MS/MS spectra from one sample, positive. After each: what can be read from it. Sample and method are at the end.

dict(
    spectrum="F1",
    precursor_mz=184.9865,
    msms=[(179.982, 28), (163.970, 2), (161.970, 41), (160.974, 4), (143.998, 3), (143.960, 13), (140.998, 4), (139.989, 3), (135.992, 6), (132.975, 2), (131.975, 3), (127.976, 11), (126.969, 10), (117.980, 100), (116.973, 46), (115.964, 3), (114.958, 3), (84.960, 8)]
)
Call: Reads as inorganic or metal-containing ion. (p = 0.80). It comes off at 620 s.

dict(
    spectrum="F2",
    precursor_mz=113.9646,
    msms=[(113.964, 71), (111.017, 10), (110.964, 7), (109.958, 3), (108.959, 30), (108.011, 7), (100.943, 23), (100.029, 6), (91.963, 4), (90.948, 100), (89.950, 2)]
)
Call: Probably not a sample metabolite as such: iron adduct ion, FeC2H4NO+. (p = 0.96). It comes off at 622 s.

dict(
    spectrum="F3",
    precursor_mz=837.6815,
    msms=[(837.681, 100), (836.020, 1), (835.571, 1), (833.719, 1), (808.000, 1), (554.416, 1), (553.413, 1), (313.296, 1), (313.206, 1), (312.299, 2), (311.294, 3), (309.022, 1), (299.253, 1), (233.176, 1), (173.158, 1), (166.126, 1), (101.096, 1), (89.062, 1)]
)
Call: Best ion formula, uncertain: C48H94NaO9+. This ion alone may not settle the call. It comes off at 601 s.

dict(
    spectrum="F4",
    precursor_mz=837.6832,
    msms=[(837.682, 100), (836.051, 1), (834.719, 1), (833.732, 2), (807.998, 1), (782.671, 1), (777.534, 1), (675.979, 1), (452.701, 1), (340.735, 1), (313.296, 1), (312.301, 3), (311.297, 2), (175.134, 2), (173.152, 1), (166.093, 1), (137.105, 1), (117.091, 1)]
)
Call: Best ion formula, uncertain: C48H94NaO9+. This ion alone may not settle the call. It comes off at 601 s.

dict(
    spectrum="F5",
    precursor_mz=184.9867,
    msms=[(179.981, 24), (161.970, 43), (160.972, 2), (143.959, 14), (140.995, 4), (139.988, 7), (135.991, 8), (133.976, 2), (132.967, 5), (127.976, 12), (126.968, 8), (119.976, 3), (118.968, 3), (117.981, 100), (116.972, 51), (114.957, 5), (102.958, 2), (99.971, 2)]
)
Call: Reads as inorganic or metal-containing ion. (p = 0.80). It comes off at 617 s.

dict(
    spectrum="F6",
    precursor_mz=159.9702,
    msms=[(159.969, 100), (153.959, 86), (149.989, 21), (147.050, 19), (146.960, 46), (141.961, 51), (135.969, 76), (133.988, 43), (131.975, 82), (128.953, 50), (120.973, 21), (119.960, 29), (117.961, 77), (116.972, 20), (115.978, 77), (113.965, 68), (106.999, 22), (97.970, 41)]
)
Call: Best ion formula, uncertain: C4H2NO4S+. A better scan would help confirm this. Much of the strong signal is not assigned to this ion. It comes off at 618 s.

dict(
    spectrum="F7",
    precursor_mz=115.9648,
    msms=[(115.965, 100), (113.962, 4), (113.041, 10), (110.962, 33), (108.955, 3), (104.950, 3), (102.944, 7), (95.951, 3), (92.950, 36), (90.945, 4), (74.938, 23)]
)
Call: Reads as inorganic or metal-containing ion. (p = 0.80). It comes off at 619 s.

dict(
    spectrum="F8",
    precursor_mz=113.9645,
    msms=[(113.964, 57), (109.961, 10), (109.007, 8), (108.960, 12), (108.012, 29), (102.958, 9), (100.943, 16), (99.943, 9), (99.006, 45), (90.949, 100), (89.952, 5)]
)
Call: Reads as inorganic or metal-containing ion. (p = 0.80). It comes off at 621 s.

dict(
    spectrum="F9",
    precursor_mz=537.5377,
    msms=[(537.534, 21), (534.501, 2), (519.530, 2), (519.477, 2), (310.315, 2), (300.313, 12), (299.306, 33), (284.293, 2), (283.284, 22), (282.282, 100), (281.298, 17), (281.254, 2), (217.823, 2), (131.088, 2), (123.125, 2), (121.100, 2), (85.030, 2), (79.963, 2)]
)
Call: Ion formula C34H69N2O2+; adduct and structure open. A better scan would help confirm this. It comes off at 570 s.

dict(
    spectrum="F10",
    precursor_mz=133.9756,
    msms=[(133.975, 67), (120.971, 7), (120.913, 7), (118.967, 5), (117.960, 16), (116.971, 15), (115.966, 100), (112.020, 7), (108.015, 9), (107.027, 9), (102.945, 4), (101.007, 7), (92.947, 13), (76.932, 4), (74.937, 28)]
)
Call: Reads as inorganic or metal-containing ion. (p = 0.80). It comes off at 616 s.

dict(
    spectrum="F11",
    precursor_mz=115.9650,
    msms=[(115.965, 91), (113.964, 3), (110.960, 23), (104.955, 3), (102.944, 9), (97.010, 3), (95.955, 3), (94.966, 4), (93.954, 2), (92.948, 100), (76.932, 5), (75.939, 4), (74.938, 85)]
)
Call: Reads as inorganic or metal-containing ion. (p = 0.80). It comes off at 615 s.

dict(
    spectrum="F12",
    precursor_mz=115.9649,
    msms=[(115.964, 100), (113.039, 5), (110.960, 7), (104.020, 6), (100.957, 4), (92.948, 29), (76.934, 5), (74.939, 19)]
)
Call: Reads as inorganic or metal-containing ion. (p = 0.80). It comes off at 614 s.

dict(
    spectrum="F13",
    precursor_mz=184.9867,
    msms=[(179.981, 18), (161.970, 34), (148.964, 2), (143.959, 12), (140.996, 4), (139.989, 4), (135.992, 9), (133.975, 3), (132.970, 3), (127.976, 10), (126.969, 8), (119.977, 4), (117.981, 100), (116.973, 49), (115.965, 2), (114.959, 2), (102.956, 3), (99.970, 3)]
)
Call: Reads as inorganic or metal-containing ion. (p = 0.80). It comes off at 616 s.

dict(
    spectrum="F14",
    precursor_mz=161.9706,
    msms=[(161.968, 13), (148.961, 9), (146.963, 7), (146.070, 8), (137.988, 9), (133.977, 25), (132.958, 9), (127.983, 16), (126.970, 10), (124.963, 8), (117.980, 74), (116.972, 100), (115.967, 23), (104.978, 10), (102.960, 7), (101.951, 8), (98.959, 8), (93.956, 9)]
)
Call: Reads as inorganic or metal-containing ion. (p = 0.80). It comes off at 616 s.

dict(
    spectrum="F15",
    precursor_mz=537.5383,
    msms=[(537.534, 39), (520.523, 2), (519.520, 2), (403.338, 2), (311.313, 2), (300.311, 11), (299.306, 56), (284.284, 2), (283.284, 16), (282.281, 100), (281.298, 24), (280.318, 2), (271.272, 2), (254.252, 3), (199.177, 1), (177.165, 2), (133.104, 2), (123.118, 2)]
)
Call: Ion formula C34H69N2O2+; adduct and structure open. A better scan would help confirm this. It comes off at 569 s.

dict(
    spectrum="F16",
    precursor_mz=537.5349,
    msms=[(537.534, 41, "C34H69N2O2+ (precursor)"), (535.426, 2), (310.309, 3), (300.309, 9), (299.308, 37), (299.260, 2), (283.287, 10), (282.280, 100, "C18H36NO+"), (281.295, 23, "C18H37N2+"), (256.254, 2), (191.075, 2), (177.164, 2), (161.133, 2), (147.119, 3), (135.117, 2), (133.086, 2), (87.045, 2), (86.098, 2)]
)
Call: Tentatively N-[2-(hexadecanoylamino)ethyl]hexadecanamide, CCCCCCCCCCCCCCCC(=O)NCCNC(=O)CCCCCCCCCCCCCCC or a related isomer (C34H68N2O2, [M+H]+). Class: Fatty Acyls. (p = 0.65). It comes off at 568 s.
Possible structures for C34H68N2O2 [M+H]+ (probability): N-[2-(hexadecanoylamino)ethyl]hexadecanamide, CCCCCCCCCCCCCCCC(=O)NCCNC(=O)CCCCCCCCCCCCCCC: 65%; not listed: 35%

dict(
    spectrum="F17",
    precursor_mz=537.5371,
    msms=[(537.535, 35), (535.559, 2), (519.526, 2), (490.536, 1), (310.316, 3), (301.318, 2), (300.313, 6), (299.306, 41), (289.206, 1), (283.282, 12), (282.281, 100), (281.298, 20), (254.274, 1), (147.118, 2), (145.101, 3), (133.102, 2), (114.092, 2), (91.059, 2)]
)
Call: Ion formula C34H69N2O2+; adduct and structure open. A better scan would help confirm this. It comes off at 570 s.

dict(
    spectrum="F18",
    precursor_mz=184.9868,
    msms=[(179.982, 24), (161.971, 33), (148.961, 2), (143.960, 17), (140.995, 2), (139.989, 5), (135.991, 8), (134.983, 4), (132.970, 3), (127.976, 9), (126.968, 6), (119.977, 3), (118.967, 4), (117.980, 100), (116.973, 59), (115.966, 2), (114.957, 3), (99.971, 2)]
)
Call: Reads as inorganic or metal-containing ion. (p = 0.80). It comes off at 615 s.

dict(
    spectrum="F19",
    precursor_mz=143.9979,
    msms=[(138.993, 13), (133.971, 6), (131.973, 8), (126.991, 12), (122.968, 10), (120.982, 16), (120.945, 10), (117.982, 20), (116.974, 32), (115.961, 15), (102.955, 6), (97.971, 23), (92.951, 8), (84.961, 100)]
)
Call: Reads as inorganic or metal-containing ion. (p = 0.80). It comes off at 621 s.

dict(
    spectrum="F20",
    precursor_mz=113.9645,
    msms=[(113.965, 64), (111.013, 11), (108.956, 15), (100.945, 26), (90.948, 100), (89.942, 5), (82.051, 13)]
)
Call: Probably not a sample metabolite as such: iron adduct ion, FeC2H4NO+. (p = 0.96). It comes off at 622 s.

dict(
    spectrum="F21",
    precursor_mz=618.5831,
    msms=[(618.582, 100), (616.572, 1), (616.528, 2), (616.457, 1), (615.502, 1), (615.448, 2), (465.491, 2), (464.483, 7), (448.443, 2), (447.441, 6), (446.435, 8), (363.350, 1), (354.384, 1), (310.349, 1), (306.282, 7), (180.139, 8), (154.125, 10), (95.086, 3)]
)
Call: No annotation. It comes off at 550 s.

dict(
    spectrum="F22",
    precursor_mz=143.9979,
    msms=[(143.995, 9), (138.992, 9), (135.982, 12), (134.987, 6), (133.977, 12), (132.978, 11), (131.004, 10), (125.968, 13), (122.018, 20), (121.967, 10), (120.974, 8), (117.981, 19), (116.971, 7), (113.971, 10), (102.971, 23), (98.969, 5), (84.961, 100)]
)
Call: Reads as inorganic or metal-containing ion. A better scan would help confirm this. (p = 0.77). It comes off at 622 s.

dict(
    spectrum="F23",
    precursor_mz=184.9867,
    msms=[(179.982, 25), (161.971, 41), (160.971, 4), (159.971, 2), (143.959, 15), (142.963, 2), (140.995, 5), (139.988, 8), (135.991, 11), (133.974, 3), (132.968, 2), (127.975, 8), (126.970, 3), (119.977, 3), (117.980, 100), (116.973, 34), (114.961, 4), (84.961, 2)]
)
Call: Reads as inorganic or metal-containing ion. (p = 0.80). It comes off at 619 s.

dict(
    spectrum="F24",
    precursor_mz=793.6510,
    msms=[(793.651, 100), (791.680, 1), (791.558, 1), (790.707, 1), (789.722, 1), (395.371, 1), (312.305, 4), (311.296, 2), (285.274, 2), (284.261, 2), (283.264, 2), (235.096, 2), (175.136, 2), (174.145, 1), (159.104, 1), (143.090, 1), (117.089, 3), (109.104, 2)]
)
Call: Not annotated. It comes off at 551 s.

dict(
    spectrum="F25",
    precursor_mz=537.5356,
    msms=[(537.535, 63, "C34H69N2O2+ (precursor)"), (519.539, 3), (518.400, 2), (300.310, 10), (299.306, 65, "C18H39N2O+"), (283.284, 23), (282.280, 100, "C18H36NO+"), (281.297, 45), (271.285, 4), (256.231, 2), (254.245, 3), (190.175, 2), (181.100, 2), (171.120, 2), (159.117, 2), (137.139, 2), (119.088, 5), (81.067, 2)]
)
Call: Tentatively N-[2-(hexadecanoylamino)ethyl]hexadecanamide, CCCCCCCCCCCCCCCC(=O)NCCNC(=O)CCCCCCCCCCCCCCC or a related isomer (C34H68N2O2, [M+H]+). A better scan would help confirm this. (p = 0.59). It comes off at 568 s.
Possible structures for C34H68N2O2 [M+H]+ (probability): N-[2-(hexadecanoylamino)ethyl]hexadecanamide, CCCCCCCCCCCCCCCC(=O)NCCNC(=O)CCCCCCCCCCCCCCC: 59%; not listed: 41%

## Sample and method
Instrument: maXis
This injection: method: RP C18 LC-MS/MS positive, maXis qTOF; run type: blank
Data set: AMG 500 antibiotics 09222016
